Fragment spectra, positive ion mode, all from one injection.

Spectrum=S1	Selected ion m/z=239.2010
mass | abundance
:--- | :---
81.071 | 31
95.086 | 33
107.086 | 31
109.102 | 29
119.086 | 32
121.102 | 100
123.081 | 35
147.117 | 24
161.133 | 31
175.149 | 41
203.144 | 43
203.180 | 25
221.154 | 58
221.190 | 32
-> C15H27O2+; most likely C15H26O2 as [M+H]+. No structure assigned. Observed at 14.7 min.
Peak formulas, by exact mass: 81.071 C6H9+ (loss of C9H18O2); 95.086 C7H11+ (loss of C8H16O2); 107.086 C8H11+ (loss of C7H16O2); 109.102 C8H13+ (loss of C7H14O2); 119.086 C9H11+ (loss of C6H16O2); 121.102 C9H13+ (loss of C6H14O2); 123.081 C8H11O+ (loss of C7H16O); 161.133 C12H17+ (loss of C3H10O2); 175.149 C13H19+ (loss of C2H8O2); 203.180 C15H23+ (loss of 2 H2O); 221.190 C15H25O+ (loss of H2O)

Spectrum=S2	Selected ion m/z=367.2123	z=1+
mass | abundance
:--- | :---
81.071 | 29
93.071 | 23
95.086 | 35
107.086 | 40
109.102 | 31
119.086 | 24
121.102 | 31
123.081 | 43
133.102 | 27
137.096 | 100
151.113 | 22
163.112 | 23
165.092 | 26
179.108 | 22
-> Ion formula probably C20H31O6+. Observed at 13.7 min.
Peak formulas, by exact mass: 81.071 C6H9+; 93.071 C7H9+; 95.086 C7H11+; 107.086 C8H11+; 109.102 C8H13+; 119.086 C9H11+; 121.102 C9H13+; 123.081 C8H11O+; 133.102 C10H13+; 137.096 C9H13O+; 151.113 C10H15O+; 163.112 C11H15O+; 165.092 C10H13O2+; 179.108 C11H15O2+ (loss of C9H16O4)

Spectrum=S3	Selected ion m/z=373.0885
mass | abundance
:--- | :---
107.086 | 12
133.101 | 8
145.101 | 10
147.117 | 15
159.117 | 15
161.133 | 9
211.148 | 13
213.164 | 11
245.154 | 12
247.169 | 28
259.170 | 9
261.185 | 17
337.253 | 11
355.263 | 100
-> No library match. No confident formula. Low-mass fragments fit 161.133 C12H17+, 159.117 C12H15+, 147.117 C11H15+, 145.101 C11H13+, 133.101 C10H13+, 107.086 C8H11+. Observed at 14.1 min.

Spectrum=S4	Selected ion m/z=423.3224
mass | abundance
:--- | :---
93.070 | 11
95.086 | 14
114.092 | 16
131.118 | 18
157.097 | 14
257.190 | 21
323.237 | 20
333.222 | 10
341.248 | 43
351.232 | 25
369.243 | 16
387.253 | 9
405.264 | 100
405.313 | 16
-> Composition C24H43N2O4+; not identified further. A better scan would help confirm this. Much of the strong signal is not assigned to this ion. Observed at 14.1 min.

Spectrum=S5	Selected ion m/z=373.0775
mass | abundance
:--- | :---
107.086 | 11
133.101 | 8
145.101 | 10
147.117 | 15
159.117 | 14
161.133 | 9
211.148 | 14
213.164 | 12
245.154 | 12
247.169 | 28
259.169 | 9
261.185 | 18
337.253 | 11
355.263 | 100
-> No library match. No confident formula. Low-mass fragments fit 161.133 C12H17+, 159.117 C12H15+, 147.117 C11H15+, 145.101 C11H13+, 133.101 C10H13+, 107.086 C8H11+. Observed at 14.2 min.

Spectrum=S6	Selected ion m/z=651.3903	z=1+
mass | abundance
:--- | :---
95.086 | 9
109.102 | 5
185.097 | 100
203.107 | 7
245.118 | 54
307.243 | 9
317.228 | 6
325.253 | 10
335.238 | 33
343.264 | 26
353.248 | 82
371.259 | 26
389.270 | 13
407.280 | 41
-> Ion formula probably C39H55O8+. Observed at 14.4 min.
Peak formulas, by exact mass: 95.086 C7H11+; 109.102 C8H13+; 185.097 C13H13O+; 203.107 C13H15O2+; 245.118 C15H17O3+; 307.243 C23H31+; 317.228 C24H29+; 325.253 C23H33O+; 335.238 C24H31O+; 343.264 C23H35O2+; 353.248 C24H33O2+; 371.259 C24H35O3+; 389.270 C24H37O4+; 407.280 C24H39O5+

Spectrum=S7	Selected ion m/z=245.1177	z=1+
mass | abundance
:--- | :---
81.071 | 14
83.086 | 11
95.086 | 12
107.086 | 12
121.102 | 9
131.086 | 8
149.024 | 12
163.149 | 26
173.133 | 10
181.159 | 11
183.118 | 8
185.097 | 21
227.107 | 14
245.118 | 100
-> Ion formula probably C15H17O3+. Observed at 14.2 min.
Peak formulas, by exact mass: 81.071 C6H9+ (loss of C9H8O3); 83.086 C6H11+ (loss of C9H6O3); 95.086 C7H11+ (loss of C8H6O3); 107.086 C8H11+ (loss of C7H6O3); 121.102 C9H13+ (loss of C6H4O3); 131.086 C10H11+ (loss of C5H6O3); 149.024 C8H5O3+ (loss of C7H12); 173.133 C13H17+ (loss of C2O3); 183.118 C14H15+ (loss of CH2O3); 185.097 C13H13O+ (loss of C2H4O2); 227.107 C15H15O2+ (loss of H2O); 245.118 C15H17O3+ precursor

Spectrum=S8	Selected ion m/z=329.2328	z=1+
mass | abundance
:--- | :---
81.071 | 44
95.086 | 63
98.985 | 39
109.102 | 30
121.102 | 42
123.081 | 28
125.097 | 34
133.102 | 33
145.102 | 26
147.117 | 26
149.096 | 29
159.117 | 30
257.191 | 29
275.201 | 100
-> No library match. No confident formula. Losses from the precursor: 3 H2O to 275.201. Low-mass fragments fit 123.081 C8H11O+, 121.102 C9H13+, 109.102 C8H13+, 95.086 C7H11+, 81.071 C6H9+. Observed at 14.0 min.

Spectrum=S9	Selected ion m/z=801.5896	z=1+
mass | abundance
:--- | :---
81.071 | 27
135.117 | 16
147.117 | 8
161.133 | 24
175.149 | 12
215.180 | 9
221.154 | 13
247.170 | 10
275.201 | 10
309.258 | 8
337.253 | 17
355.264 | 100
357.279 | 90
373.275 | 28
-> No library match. No confident formula. Low-mass fragments fit 161.133 C12H17+, 147.117 C11H15+, 135.117 C10H15+, 81.071 C6H9+. Observed at 14.6 min.

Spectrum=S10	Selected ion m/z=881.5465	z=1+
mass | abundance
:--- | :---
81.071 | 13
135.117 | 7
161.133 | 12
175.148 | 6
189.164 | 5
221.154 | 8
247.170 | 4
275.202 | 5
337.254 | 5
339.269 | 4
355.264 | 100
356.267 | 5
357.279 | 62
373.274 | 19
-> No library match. No confident formula. Low-mass fragments fit 161.133 C12H17+, 135.117 C10H15+, 81.071 C6H9+. Observed at 14.6 min.

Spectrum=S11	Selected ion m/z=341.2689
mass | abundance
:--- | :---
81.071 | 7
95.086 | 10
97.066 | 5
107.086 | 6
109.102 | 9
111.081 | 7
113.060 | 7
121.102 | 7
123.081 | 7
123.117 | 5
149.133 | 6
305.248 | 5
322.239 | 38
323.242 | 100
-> C20H37O4+; most likely C20H36O4 as [M+H]+. No structure assigned. Much of the strong signal is not assigned to this ion. Observed at 13.9 min.

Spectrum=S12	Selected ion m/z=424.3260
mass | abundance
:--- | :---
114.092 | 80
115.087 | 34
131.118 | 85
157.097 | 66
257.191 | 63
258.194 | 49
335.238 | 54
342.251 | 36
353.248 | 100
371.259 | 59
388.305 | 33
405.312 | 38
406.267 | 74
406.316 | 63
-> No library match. No confident formula. Losses from the precursor: H2O to 406.316, 2 H2O to 388.305. Low-mass fragments fit 115.087 C5H11N2O+, 114.092 C6H12NO+. Observed at 14.1 min.

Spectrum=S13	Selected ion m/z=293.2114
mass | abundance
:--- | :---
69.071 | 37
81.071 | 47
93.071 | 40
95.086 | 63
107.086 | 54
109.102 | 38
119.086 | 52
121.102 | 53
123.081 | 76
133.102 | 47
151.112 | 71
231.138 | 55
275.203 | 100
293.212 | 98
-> Composition C18H29O3+; not identified further. Observed at 14.2 min.
Peak formulas, by exact mass: 69.071 C5H9+; 81.071 C6H9+; 93.071 C7H9+; 95.086 C7H11+ (loss of C11H18O3); 107.086 C8H11+ (loss of C10H18O3); 109.102 C8H13+ (loss of C10H16O3); 119.086 C9H11+ (loss of C9H18O3); 121.102 C9H13+ (loss of C9H16O3); 123.081 C8H11O+ (loss of C10H18O2); 133.102 C10H13+ (loss of C8H16O3); 151.112 C10H15O+ (loss of C8H14O2); 231.138 C15H19O2+ (loss of C3H10O); 293.212 C18H29O3+ precursor

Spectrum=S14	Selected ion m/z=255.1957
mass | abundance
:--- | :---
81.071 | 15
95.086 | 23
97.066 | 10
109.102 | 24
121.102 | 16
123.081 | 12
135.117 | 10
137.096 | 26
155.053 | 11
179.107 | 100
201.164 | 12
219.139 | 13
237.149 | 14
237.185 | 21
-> C15H27O3+; most likely C15H26O3 as [M+H]+. No structure assigned. Observed at 13.8 min.
Peak formulas, by exact mass: 81.071 C6H9+ (loss of C9H18O3); 95.086 C7H11+ (loss of C8H16O3); 97.066 C6H9O+ (loss of C9H18O2); 109.102 C8H13+ (loss of C7H14O3); 121.102 C9H13+ (loss of C6H14O3); 123.081 C8H11O+ (loss of C7H16O2); 135.117 C10H15+ (loss of C5H12O3); 137.096 C9H13O+ (loss of C6H14O2); 201.164 C15H21+ (loss of 3 H2O); 237.185 C15H25O2+ (loss of H2O)

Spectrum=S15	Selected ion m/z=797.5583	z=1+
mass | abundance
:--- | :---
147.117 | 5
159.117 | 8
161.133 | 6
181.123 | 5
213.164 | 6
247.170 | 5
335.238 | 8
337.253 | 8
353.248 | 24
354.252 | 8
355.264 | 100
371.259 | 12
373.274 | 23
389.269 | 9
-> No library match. No confident formula. Low-mass fragments fit 161.133 C12H17+, 159.117 C12H15+. Observed at 14.3 min.

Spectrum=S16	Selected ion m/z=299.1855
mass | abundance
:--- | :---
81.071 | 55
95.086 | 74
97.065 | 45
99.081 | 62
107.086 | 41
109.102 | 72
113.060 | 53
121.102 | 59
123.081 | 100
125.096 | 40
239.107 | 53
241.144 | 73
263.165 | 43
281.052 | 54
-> C16H27O5+; most likely C16H26O5 as [M+H]+. No structure assigned. Observed at 13.8 min.
Candidates for C16H26O5 [M+H]+, with the chance of each: 9% CC1CCC2(C)C(C)C(O)OC3OC4(C)CCC1C32OO4; 3% CC1CCC2C(C)C(O)OC3OC4(C)CCC1C32COO4; 3% CC1CCC2C(C)C(CO)OC3OC4(C)CCC1C32OO4; 85% something else
Peak formulas, by exact mass: 81.071 C6H9+; 95.086 C7H11+; 97.065 C6H9O+; 99.081 C6H11O+; 107.086 C8H11+ (loss of C8H16O5); 109.102 C8H13+ (loss of C8H14O5); 113.060 C6H9O2+ (loss of C10H18O3); 121.102 C9H13+ (loss of C7H14O5); 123.081 C8H11O+ (loss of C8H16O4); 125.096 C8H13O+ (loss of C8H14O4); 241.144 C13H21O4+ (loss of C3H6O); 263.165 C16H23O3+ (loss of 2 H2O)

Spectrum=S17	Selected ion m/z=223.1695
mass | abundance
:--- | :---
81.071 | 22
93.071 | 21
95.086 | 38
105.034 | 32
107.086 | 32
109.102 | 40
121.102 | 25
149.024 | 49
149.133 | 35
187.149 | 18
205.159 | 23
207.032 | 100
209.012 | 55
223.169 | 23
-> C14H23O2+; most likely C14H22O2 as [M+H]+. No structure assigned. Observed at 14.2 min.
Candidates for C14H22O2 [M+H]+, with the chance of each: 11% 2,5-Di-tert-butylhydroquinone, CC(C)(C)c1cc(O)c(C(C)(C)C)cc1O; 7% Rishitin, C=C(C)C1CCC2=C(C1)C(C)C(O)C(O)C2; 82% something else
Peak formulas, by exact mass: 81.071 C6H9+ (loss of C8H14O2); 93.071 C7H9+ (loss of C7H14O2); 95.086 C7H11+ (loss of C7H12O2); 105.034 C7H5O+ (loss of C7H18O); 107.086 C8H11+ (loss of C6H12O2); 109.102 C8H13+ (loss of C6H10O2); 121.102 C9H13+ (loss of C5H10O2); 149.133 C11H17+ (loss of C3H6O2); 187.149 C14H19+ (loss of 2 H2O); 205.159 C14H21O+ (loss of H2O); 223.169 C14H23O2+ precursor

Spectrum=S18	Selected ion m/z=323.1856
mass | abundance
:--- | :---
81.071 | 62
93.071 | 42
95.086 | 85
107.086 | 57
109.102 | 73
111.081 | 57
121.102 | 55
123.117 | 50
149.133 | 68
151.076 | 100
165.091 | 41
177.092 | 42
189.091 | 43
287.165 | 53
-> C18H27O5+; most likely C18H26O5 as [M+H]+. No structure assigned. Observed at 13.8 min.
Peak formulas, by exact mass: 81.071 C6H9+; 93.071 C7H9+; 95.086 C7H11+; 107.086 C8H11+; 109.102 C8H13+; 111.081 C7H11O+; 121.102 C9H13+; 123.117 C9H15+; 149.133 C11H17+ (loss of C7H10O5); 151.076 C9H11O2+ (loss of C9H16O3); 165.091 C10H13O2+ (loss of C8H14O3); 177.092 C11H13O2+ (loss of C7H14O3); 189.091 C12H13O2+ (loss of C6H14O3); 287.165 C18H23O3+ (loss of 2 H2O)

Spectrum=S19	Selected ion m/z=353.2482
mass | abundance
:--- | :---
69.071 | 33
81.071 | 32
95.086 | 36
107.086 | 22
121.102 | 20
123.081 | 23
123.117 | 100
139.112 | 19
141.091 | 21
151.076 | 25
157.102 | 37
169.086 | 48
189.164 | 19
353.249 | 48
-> Composition C24H33O2+; not identified further. A better scan would help confirm this. Observed at 14.5 min.
Peak formulas, by exact mass: 69.071 C5H9+; 81.071 C6H9+; 95.086 C7H11+; 107.086 C8H11+; 121.102 C9H13+; 123.081 C8H11O+; 123.117 C9H15+; 139.112 C9H15O+; 141.091 C8H13O2+; 151.076 C9H11O2+; 157.102 C12H13+ (loss of C12H20O2); 189.164 C14H21+ (loss of C10H12O2); 353.249 C24H33O2+ precursor

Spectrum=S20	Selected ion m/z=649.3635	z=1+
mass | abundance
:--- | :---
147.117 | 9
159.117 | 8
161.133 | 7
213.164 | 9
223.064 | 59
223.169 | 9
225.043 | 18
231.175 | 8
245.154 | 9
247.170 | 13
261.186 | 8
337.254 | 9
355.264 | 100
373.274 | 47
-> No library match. No confident formula. Low-mass fragments fit 161.133 C12H17+, 159.117 C12H15+, 147.117 C11H15+. Observed at 14.2 min.

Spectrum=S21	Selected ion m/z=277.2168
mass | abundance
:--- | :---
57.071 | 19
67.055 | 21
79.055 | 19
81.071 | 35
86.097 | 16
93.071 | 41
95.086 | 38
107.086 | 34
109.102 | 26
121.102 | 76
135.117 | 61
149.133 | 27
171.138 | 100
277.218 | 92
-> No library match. No confident formula. Low-mass fragments fit 149.133 C11H17+, 135.117 C10H15+, 121.102 C9H13+, 109.102 C8H13+, 107.086 C8H11+, 95.086 C7H11+, 93.071 C7H9+, 86.097 C5H12N+, 81.071 C6H9+, 79.055 C6H7+, 67.055 C5H7+, 57.071 C4H9+. Observed at 14.6 min.

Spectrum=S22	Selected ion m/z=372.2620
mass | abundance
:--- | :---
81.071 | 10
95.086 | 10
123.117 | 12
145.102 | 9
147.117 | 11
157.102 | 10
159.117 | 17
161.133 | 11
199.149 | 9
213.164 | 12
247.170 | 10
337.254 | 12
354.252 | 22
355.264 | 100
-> Ion formula probably C24H35O3+. The selected precursor is its M+1 isotope peak. Observed at 14.5 min.

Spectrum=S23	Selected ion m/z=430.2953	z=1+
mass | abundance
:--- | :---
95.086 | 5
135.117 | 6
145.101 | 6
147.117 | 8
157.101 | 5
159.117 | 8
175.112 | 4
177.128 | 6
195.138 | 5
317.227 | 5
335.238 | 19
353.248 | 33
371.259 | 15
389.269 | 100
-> Ion formula probably C26H40NO4+. Another ion of the same compound would help confirm this. Observed at 14.2 min.
Peak formulas, by exact mass: 95.086 C7H11+; 135.117 C10H15+; 145.101 C11H13+; 147.117 C11H15+; 157.101 C12H13+; 159.117 C12H15+; 175.112 C12H15O+; 177.128 C12H17O+; 195.138 C12H19O2+; 317.227 C24H29+ (loss of C2H11NO4); 335.238 C24H31O+ (loss of C2H9NO3); 353.248 C24H33O2+ (loss of C2H7NO2); 371.259 C24H35O3+ (loss of C2H5NO); 389.269 C24H37O4+ (loss of C2H3N)

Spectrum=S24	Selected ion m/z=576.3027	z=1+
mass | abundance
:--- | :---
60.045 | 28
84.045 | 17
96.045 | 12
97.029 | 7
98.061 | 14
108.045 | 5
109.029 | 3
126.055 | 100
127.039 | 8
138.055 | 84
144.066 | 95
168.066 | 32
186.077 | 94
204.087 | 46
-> Ion formula probably C27H46NO12+. Observed at 13.9 min.
Peak formulas, by exact mass: 60.045 C2H6NO+; 84.045 C4H6NO+; 96.045 C5H6NO+; 97.029 C5H5O2+; 98.061 C5H8NO+; 108.045 C6H6NO+; 126.055 C6H8NO2+; 127.039 C6H7O3+; 138.055 C7H8NO2+; 144.066 C6H10NO3+; 168.066 C8H10NO3+; 186.077 C8H12NO4+; 204.087 C8H14NO5+

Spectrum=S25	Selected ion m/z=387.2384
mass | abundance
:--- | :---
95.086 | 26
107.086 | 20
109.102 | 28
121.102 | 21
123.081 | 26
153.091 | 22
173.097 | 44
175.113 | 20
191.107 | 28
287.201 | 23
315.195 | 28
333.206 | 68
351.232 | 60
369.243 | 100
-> C20H35O7+; most likely C20H34O7 as [M+H]+. No structure assigned. Observed at 13.8 min.
Peak formulas, by exact mass: 95.086 C7H11+; 107.086 C8H11+; 109.102 C8H13+; 121.102 C9H13+; 123.081 C8H11O+; 153.091 C9H13O2+; 173.097 C12H13O+; 175.113 C12H15O+; 191.107 C12H15O2+ (loss of C8H20O5); 287.201 C19H27O2+ (loss of CH8O5); 315.195 C20H27O3+ (loss of H8O4); 333.206 C20H29O4+ (loss of 3 H2O)

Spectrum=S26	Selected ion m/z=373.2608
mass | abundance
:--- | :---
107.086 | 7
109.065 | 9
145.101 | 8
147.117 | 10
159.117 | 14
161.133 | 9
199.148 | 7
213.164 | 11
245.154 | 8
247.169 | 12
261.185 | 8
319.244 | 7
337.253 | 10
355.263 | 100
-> Ion formula probably C20H37O6+. A better scan would help confirm this. Much of the strong signal is not assigned to this ion. Observed at 14.3 min.

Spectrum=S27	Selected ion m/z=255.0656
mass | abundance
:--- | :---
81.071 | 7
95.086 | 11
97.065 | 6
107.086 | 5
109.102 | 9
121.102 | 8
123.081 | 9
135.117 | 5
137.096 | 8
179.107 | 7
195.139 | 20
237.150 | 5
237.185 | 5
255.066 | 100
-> Composition C15H11O4+; not identified further. Another ion of the same compound would help confirm this. Observed at 14.7 min.

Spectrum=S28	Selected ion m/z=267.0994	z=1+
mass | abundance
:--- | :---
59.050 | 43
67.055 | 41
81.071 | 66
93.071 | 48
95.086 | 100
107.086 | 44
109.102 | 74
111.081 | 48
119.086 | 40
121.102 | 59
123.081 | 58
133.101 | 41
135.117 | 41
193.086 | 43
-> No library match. Candidate ion formulas, none certain: C10H20O6P+ 0.49; C15H16NaO3+ 0.09. Low-mass fragments fit 133.101 C10H13+, 123.081 C8H11O+, 121.102 C9H13+, 119.086 C9H11+, 111.081 C7H11O+, 109.102 C8H13+, 107.086 C8H11+, 95.086 C7H11+, 93.071 C7H9+, 81.071 C6H9+, 67.055 C5H7+, 59.050 C3H7O+. Observed at 14.4 min.

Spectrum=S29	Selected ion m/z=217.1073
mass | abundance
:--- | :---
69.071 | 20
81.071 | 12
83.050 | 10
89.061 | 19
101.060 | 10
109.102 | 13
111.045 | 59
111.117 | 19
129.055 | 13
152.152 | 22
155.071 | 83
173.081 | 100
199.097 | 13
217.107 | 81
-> Tentatively Lactone G (AA-DEG), O=C1CCCCC(=O)OCCOCCO1 (C10H16O5, [M+H]+). Observed at 13.8 min.
Candidates, with the chance of each: 62% Lactone G (AA-DEG), O=C1CCCCC(=O)OCCOCCO1 as [M+H]+; 7% bis(2-hydroxyethyl) hexanedioate, O=C(CCCCC(=O)OCCO)OCCO as [M+H-H2O]+; 6% 6-[2-(2-hydroxyethoxy)ethoxy]-6-oxohexanoic acid, O=C(O)CCCCC(=O)OCCOCCO as [M+H-H2O]+; 25% something else
Peak formulas, by exact mass: 69.071 C5H9+ (loss of C5H8O5); 81.071 C6H9+ (loss of C4H8O5); 83.050 C5H7O+ (loss of C5H10O4); 89.061 C4H9O2+ (loss of C6H8O3); 101.060 C5H9O2+ (loss of C5H8O3); 109.102 C8H13+ (loss of C2H4O5); 111.045 C6H7O2+ (loss of C4H10O3); 111.117 C8H15+ (loss of C2H2O5); 129.055 C6H9O3+ (loss of C4H8O2); 155.071 C8H11O3+ (loss of C2H6O2); 173.081 C8H13O4+ (loss of C2H4O); 199.097 C10H15O4+ (loss of H2O); 217.107 C10H17O5+ precursor

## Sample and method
Sample origin: Mus musculus
Acquired on: Q-Exactive
Study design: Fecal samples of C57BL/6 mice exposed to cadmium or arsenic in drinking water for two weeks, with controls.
Method: nanoLC Q-Exactive positive DDA
Time: 2 weeks exposure
Strain: C57BL/6
Medium: drinking water
Material: feces
Title: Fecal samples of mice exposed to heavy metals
